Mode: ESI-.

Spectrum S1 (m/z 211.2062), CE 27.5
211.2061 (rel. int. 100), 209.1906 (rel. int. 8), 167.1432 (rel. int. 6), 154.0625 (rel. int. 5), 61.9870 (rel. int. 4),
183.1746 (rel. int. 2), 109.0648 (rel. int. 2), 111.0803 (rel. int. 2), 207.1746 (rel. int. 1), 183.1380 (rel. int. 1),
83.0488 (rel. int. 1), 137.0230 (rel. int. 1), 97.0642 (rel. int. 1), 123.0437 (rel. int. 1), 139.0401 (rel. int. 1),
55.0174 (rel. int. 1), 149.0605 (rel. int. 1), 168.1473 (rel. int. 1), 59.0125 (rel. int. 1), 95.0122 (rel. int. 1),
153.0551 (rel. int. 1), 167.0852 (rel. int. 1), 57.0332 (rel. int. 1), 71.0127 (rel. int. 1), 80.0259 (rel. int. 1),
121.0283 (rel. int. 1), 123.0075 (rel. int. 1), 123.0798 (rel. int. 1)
The ion is C14H27O-.

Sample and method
Species named by the depositors: Dioscorea bulbifera
MS platform: Q Exactive
Study: Reference metabolome of Dioscorea bulbifera, several tissues, redundant spectra removed
